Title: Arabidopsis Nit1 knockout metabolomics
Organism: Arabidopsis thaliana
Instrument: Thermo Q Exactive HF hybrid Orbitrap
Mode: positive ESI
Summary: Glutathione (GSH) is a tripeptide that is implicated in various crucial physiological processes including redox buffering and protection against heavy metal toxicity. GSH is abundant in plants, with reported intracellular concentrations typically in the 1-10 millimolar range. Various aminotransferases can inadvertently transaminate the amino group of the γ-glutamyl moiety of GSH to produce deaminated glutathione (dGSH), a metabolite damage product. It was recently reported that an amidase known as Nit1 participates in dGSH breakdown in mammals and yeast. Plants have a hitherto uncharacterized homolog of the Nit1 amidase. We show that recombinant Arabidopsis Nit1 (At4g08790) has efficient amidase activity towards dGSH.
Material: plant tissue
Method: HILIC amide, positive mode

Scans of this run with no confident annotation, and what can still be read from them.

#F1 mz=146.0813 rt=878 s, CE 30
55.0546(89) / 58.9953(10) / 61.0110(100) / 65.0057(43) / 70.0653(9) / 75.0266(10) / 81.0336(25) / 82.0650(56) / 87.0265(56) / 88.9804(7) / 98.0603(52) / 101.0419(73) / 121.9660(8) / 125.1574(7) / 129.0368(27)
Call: The ion is C6H12NO3+. The spectrum may be mixed.

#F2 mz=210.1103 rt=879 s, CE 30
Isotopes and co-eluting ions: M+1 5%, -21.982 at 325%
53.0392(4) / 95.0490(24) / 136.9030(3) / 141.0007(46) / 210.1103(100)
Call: The ion is C9H17NNaO3+. Another ion of the same compound would help confirm this.

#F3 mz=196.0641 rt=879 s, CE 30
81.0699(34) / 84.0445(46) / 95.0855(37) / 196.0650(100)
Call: [M+H]+ of C6H13NO4S, probably MES, O=S(=O)(O)CCN1CCOCC1. This scan alone may not settle the call. The spectrum may be mixed.
Possible structures for C6H13NO4S [M+H]+ (probability): MES, O=S(=O)(O)CCN1CCOCC1: 0.88; something else: 0.12
Peaks: m/z 81.0699 C6H9+; m/z 84.0445 C4H6NO+; m/z 196.0650 precursor

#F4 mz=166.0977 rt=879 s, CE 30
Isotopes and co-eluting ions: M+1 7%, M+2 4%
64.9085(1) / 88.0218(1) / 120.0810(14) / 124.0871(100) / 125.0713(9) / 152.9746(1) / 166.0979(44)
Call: Ion C8H12N3O+, likely [M+H]+ of C8H11N3O; structure open.
Peaks: m/z 124.0871 C6H10N3+ (C2H2O lost); m/z 125.0713 C6H9N2O+ (C2H3N lost); m/z 166.0979 precursor

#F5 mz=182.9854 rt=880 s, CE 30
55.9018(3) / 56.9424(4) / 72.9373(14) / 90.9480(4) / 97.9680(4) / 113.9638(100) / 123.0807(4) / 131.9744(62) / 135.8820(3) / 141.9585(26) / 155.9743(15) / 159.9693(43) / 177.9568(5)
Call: Likely inorganic or metal-containing ion.

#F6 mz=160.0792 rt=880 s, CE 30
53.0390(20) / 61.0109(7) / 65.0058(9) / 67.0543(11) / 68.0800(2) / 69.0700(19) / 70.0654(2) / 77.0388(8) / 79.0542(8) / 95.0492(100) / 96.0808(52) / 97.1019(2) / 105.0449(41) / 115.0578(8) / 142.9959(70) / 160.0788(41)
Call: Tentatively 6-methylsulfinylhexanenitrile, C[S+]([O-])CCCCCC#N (C7H13NOS, [M+H]+).
Possible structures for C7H13NOS [M+H]+ (probability): 6-methylsulfinylhexanenitrile, C[S+]([O-])CCCCCC#N: 0.52; 6-(methylthio)hexanenitrile oxide, CSCCCCCC#[N+][O-]: 0.07; something else: 0.41
Peaks: m/z 53.0390 C4H5+; m/z 61.0109 C2H5S+ (C5H9NO lost); m/z 65.0058 CH5OS+ (C6H9N lost); m/z 67.0543 C5H7+ (C2H7NOS lost); m/z 69.0700 C5H9+ (C2H5NOS lost); m/z 77.0388 C6H5+ (CH9NOS lost); m/z 79.0542 C6H7+ (CH7NOS lost); m/z 95.0492 C6H7O+ (CH7NS lost); m/z 96.0808 C6H10N+ (CH4OS lost); m/z 115.0578 C6H11S+ (CH3NO lost); m/z 160.0788 precursor

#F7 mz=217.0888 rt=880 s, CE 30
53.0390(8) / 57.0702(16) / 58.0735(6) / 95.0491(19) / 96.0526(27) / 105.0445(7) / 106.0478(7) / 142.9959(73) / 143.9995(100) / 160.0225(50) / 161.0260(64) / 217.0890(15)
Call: Probably not a sample metabolite as such: magnesium adduct ion, MgC4H16N3O4Na+.

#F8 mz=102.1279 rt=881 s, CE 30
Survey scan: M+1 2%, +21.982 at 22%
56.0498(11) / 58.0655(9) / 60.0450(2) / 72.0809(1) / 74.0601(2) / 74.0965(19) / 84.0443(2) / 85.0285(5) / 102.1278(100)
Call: Tentatively Triethylamine, CCN(CC)CC (C6H15N, [M+H]+). Likely class: Organonitrogen compounds.
Possible structures for C6H15N [M+H]+ (probability): Triethylamine, CCN(CC)CC: 0.69; hexylamine, CCCCCCN: 0.05; something else: 0.26
Peaks: m/z 58.0655 C3H8N+ (C3H8 lost); m/z 72.0809 C4H10N+ (C2H6 lost); m/z 74.0965 C4H12N+ (C2H4 lost); m/z 102.1278 precursor

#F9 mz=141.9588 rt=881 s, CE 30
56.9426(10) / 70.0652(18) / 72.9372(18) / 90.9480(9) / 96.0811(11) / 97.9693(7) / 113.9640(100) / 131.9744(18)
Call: Likely inorganic or metal-containing ion. The spectrum may be mixed.

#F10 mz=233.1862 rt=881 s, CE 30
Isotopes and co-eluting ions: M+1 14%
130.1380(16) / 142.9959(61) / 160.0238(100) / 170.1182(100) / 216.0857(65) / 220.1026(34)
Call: Best ion formula, uncertain: C11H25N2O3+. Much of the strong signal is not assigned to this ion.

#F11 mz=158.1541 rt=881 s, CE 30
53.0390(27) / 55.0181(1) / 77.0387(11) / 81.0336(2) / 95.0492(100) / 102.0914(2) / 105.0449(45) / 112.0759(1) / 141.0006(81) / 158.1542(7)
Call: Best ion formula, uncertain: C9H20NO+. The call may need more than this one scan. Much of the strong signal is not assigned to this ion. The spectrum may be mixed.

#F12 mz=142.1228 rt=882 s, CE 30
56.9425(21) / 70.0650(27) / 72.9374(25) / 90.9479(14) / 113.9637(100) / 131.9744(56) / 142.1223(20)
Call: The ion is C8H16NO+. May be an in-source fragment. Much of the strong signal is not assigned to this ion. The spectrum may be mixed.

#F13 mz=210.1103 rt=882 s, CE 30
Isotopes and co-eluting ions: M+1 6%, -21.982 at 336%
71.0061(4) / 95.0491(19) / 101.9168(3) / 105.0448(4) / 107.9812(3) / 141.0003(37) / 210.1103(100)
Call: The ion is C9H17NNaO3+. Another ion of the same compound would help confirm this.

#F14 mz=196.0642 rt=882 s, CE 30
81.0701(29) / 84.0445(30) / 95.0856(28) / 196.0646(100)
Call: Ion C6H14NO4S+, likely [M+H]+ of C6H13NO4S; structure open. This scan alone may not settle the call. The spectrum may be mixed.
Possible structures for C6H13NO4S [M+H]+ (probability): MES, O=S(=O)(O)CCN1CCOCC1: 0.10; something else: 0.90
Peaks: m/z 81.0701 C6H9+; m/z 84.0445 C4H6NO+; m/z 196.0646 precursor

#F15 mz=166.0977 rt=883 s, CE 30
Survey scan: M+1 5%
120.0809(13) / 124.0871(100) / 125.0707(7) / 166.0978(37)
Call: Ion C8H12N3O+, likely [M+H]+ of C8H11N3O; structure open.
Peaks: m/z 124.0871 C6H10N3+ (C2H2O lost); m/z 125.0707 C6H9N2O+ (C2H3N lost); m/z 166.0978 precursor

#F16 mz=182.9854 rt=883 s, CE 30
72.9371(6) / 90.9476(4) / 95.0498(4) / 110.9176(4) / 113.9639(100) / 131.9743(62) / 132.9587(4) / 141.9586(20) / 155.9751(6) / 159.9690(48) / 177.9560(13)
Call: Likely inorganic or metal-containing ion.

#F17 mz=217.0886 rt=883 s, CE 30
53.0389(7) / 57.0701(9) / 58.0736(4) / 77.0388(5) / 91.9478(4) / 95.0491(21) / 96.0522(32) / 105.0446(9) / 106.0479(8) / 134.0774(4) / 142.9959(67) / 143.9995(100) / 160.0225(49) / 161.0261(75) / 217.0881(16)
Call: Probably not a sample metabolite as such: magnesium adduct ion, MgC4H16N3O4Na+.

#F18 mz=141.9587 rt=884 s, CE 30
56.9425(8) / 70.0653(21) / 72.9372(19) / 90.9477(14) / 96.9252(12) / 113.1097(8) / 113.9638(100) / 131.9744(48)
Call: Likely inorganic or metal-containing ion. The spectrum may be mixed.

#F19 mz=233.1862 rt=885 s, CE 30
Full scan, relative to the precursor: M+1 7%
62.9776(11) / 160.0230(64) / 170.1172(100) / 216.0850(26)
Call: The ion is C11H25N2O3+. This scan alone may not settle the call. Much of the strong signal is not assigned to this ion.
